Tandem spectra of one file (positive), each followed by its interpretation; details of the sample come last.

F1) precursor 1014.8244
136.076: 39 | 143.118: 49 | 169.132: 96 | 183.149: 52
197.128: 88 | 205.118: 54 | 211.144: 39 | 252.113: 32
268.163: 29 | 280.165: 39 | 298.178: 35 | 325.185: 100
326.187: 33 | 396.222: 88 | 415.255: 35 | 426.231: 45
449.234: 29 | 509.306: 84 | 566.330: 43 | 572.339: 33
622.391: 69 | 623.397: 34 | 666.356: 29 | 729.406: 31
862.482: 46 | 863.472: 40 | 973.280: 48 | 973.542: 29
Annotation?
Fragments with one fitting formula: 143.118 C7H15N2O+, 136.076 C8H10NO+. Retention time: 274 s.

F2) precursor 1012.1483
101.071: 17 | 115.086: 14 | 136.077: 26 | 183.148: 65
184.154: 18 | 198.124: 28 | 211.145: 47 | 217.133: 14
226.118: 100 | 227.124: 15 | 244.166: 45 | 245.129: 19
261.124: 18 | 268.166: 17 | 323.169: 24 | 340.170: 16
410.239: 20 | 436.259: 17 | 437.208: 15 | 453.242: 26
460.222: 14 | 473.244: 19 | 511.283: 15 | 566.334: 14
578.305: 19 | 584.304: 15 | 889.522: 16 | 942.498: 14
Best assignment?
Fragments with one fitting formula: 136.077 C8H10NO+, 115.086 C5H11N2O+, 101.071 C4H9N2O+. Retention time: 290 s.

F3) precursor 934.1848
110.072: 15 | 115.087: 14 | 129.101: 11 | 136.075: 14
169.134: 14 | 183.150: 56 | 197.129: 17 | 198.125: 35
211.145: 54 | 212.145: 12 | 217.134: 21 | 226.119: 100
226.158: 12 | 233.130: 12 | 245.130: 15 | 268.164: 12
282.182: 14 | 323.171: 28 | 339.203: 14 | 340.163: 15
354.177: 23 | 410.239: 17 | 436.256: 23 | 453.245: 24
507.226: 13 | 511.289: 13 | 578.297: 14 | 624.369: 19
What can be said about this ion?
Fragments with one fitting formula: 115.087 C5H11N2O+. Retention time: 297 s.

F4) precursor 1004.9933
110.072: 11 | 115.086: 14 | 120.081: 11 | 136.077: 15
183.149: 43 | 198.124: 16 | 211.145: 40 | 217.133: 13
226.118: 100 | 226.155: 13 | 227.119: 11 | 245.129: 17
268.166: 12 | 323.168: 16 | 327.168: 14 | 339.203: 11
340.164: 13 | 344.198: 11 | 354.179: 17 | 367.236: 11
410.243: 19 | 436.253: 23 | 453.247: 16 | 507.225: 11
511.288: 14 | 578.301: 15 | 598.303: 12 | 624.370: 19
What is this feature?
Fragments with one fitting formula: 136.077 C8H10NO+, 120.081 C8H10N+, 115.086 C5H11N2O+. Retention time: 298 s.

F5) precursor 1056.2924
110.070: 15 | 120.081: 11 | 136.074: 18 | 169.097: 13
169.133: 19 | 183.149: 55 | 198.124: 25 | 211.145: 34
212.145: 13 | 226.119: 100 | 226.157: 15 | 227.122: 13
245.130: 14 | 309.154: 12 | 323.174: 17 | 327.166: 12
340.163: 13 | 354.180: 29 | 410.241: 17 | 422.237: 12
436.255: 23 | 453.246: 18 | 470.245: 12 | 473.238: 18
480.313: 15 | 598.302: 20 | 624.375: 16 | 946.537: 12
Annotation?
Fragments with one fitting formula: 120.081 C8H10N+. Retention time: 302 s.

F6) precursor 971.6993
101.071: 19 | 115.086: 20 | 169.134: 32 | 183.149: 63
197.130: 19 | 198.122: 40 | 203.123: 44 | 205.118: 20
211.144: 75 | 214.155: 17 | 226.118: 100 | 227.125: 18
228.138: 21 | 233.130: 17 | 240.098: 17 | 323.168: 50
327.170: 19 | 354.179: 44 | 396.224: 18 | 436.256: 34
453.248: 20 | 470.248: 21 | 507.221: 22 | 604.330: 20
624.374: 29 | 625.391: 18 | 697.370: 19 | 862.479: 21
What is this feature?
Fragments with one fitting formula: 115.086 C5H11N2O+, 101.071 C4H9N2O+. Retention time: 312 s.

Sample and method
Species: Homo sapiens
MS platform: maXis
Material: breast milk
Extract: methanol-water (4:1)
Clinical group: healthy
Method: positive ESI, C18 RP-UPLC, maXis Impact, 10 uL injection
Keywords: breast milk, GNPS, SEED CMI
